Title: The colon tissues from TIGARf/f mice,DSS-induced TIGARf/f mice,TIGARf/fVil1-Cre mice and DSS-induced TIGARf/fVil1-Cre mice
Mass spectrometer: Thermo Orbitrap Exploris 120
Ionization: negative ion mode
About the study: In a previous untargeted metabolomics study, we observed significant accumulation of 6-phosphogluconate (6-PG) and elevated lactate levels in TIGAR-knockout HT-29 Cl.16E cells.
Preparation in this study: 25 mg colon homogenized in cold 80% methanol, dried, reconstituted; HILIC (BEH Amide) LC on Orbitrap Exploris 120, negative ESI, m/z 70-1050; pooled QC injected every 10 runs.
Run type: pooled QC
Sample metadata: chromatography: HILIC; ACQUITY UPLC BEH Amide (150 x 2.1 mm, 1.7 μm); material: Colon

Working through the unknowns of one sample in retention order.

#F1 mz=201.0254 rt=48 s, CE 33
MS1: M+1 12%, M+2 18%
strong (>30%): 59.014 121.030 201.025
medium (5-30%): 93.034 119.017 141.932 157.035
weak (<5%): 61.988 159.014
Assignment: No formula scored well. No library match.

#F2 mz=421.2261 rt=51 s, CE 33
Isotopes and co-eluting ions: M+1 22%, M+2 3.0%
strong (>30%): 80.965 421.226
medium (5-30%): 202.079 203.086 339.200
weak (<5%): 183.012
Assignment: [M-H]- of C20H38O7S; best candidate, uncertain: Docusate, CCCCC(CC)COC(=O)CC(C(=O)OCC(CC)CCCC)S(=O)(=O)O. Class: Fatty Acyls.
Ranked candidates for C20H38O7S [M-H]-: Docusate, CCCCC(CC)COC(=O)CC(C(=O)OCC(CC)CCCC)S(=O)(=O)O, p=0.54; 1,4-dioctoxy-1,4-dioxobutane-2-sulfonic acid, CCCCCCCCOC(=O)CC(C(=O)OCCCCCCCC)S(=O)(=O)O, p=0.06; 1,4-di(octan-4-yloxy)-1,4-dioxobutane-2-sulfonic acid, CCCCC(CCC)OC(=O)CC(C(=O)OC(CCC)CCCC)S(=O)(=O)O, p=0.05; 2,3-bis(2-ethylhexyl)-2-sulfobutanedioic acid, CCCCC(CC)CC(C(=O)O)C(CC(CC)CCCC)(C(=O)O)S(=O)(=O)O, p=0.04; 1,4-di(octan-3-yloxy)-1,4-dioxobutane-2-sulfonic acid, CCCCCC(CC)OC(=O)CC(C(=O)OC(CC)CCCCC)S(=O)(=O)O, p=0.04; not listed, p=0.27
Peak formulas, by exact mass: 80.965 HO3S-; 339.200 C19H31O3S- (CH6O4 lost); 421.226 C20H37O7S- (precursor)

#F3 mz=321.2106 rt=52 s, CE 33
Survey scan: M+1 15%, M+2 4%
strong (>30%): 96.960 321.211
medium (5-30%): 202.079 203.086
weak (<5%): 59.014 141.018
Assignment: C16H33O4S-; most likely C16H34O4S as [M-H]-. No structure assigned.
Peak formulas, by exact mass: 59.014 C2H3O2-; 96.960 HO4S-; 321.211 C16H33O4S- (precursor)

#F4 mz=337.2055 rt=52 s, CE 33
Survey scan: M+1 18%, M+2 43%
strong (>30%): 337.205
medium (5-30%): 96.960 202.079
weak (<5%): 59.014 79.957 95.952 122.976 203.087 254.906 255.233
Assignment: Likely 2-tetradecoxyethyl hydrogen sulfate, CCCCCCCCCCCCCCOCCOS(=O)(=O)O or a close isomer (C16H34O5S, [M-H]-). Class: Organic sulfuric acids and derivatives.
Ranked candidates for C16H34O5S [M-H]-: 2-tetradecoxyethyl hydrogen sulfate, CCCCCCCCCCCCCCOCCOS(=O)(=O)O, p=0.77; not listed, p=0.23
Peak formulas, by exact mass: 59.014 C2H3O2-; 96.960 HO4S-; 122.976 C2H3O4S-; 255.233 C16H31O2- (H2O3S lost); 337.205 C16H33O5S- (precursor)

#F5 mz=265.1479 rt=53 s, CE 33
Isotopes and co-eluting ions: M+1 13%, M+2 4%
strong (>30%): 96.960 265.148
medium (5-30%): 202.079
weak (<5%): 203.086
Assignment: C12H25O4S-; most likely C12H26O4S as [M-H]-. No structure assigned.
Ranked candidates for C12H26O4S [M-H]-: Dodecyl sulfate, CCCCCCCCCCCCOS(=O)(=O)O, p=0.30; not listed, p=0.70
Peak formulas, by exact mass: 96.960 HO4S-; 265.148 C12H25O4S- (precursor)

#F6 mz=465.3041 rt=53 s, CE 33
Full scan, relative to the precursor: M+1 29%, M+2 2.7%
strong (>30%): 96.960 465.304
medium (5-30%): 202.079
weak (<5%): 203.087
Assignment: Likely cholesterol sulfate, CC(C)CCCC(C)C1CCC2C3CC=C4CC(OS(=O)(=O)O)CCC4(C)C3CCC12C or a close isomer (C27H46O4S, [M-H]-).
Ranked candidates for C27H46O4S [M-H]-: cholesterol sulfate, CC(C)CCCC(C)C1CCC2C3CC=C4CC(OS(=O)(=O)O)CCC4(C)C3CCC12C, p=0.41; CC(CCC(C)(C)C)C1CCC2C3CC=C4CC(OS(=O)(=O)O)CCC4(C)C3CCC12C, p=0.12; CC(C)CCCC(C)C1CC2C3CC=C4CC(OS(=O)(=O)O)CCC4(C)C3CCC2(C)C1, p=0.07; CCCCCCCCC1CCC2C3CC=C4CC(OS(=O)(=O)O)CCC4(C)C3CCC12C, p=0.04; 5a-cholest-7-en-3b-ol sulfate, CC(C)CCCC(C)C1CCC2C3=CCC4CC(OS(=O)(=O)O)CCC4(C)C3CCC21C, p=0.03; not listed, p=0.33
Peak formulas, by exact mass: 96.960 HO4S-; 465.304 C27H45O4S- (precursor)

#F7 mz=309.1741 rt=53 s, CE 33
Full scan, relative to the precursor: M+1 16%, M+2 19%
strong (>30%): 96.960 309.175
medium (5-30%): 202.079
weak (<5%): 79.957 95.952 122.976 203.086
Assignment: Likely C12-ae1s (tentative), CCCCCCCCCCCCOCCOS(=O)(=O)O or a close isomer (C14H30O5S, [M-H]-). Class: Organic sulfuric acids and derivatives.
Ranked candidates for C14H30O5S [M-H]-: C12-ae1s (tentative), CCCCCCCCCCCCOCCOS(=O)(=O)O, p=0.79; not listed, p=0.21
Peak formulas, by exact mass: 96.960 HO4S-; 309.175 C14H29O5S- (precursor)

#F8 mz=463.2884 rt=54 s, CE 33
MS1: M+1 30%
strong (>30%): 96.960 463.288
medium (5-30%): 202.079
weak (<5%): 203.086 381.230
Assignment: Tentative composition C27H43O4S-.
Ranked candidates for C27H44O4S [M-H]-: cholesta-5,7-dien-3beta-ol 3-sulfate, CC(C)CCCC(C)C1CCC2C3=CC=C4CC(OS(=O)(=O)O)CCC4(C)C3CCC21C, p=0.09; Vitamin D3 sulfoconjugate, C=C1CCC(OS(=O)(=O)O)CC1=CC=C1CCCC2(C)C1CCC2C(C)CCCC(C)C, p=0.07; not listed, p=0.84
Peak formulas, by exact mass: 96.960 HO4S-; 463.288 C27H43O4S- (precursor)

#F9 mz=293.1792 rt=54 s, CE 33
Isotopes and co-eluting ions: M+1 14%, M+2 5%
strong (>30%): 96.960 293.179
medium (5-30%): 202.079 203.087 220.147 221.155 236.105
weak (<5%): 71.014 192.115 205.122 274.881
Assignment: Likely copper adduct ion: CuC14H32NO-.

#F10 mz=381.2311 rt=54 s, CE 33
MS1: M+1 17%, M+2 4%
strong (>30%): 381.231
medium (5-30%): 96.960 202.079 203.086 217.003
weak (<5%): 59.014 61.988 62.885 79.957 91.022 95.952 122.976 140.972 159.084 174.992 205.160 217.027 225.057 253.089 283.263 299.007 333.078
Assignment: Tentative composition C18H37O6S-. This ion alone may not settle the call.

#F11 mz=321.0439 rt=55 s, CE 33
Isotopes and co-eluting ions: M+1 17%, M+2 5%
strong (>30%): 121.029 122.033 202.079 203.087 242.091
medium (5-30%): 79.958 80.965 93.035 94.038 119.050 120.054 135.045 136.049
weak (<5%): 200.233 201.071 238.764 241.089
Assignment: The ion is C15H13O6S-. This scan alone may not settle the call. Some main peaks are unassigned, so the spectrum may be mixed.

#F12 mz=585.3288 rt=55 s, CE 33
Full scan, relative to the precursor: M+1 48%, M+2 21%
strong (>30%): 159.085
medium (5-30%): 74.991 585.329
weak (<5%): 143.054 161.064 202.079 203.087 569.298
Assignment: Formula candidates: C31H53O6S2- (score 0.16, explains 100%). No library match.

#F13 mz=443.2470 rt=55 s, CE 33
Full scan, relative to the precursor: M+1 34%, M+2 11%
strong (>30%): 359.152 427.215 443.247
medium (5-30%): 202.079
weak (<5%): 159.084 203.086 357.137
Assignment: Formula candidates: C23H39O6S- (score 0.52, explains 86%). The first would be C23H40O6S as [M-H]-. If C23H39O6S-: fragment formulas: 427.215 C22H35O6S-, 359.152 C17H27O6S-. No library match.

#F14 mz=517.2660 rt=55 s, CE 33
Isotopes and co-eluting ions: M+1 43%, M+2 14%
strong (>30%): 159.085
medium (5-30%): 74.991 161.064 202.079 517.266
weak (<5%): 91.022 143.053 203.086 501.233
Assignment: Formula candidates: C26H45O6S2- (score 0.16, explains 94%). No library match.

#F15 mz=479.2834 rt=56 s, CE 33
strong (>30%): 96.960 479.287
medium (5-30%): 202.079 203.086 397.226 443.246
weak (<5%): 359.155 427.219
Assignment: Formula candidates: C27H43O5S- (score 0.56, explains 55%). The first would be C27H44O5S as [M-H]-. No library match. The spectrum may be mixed.
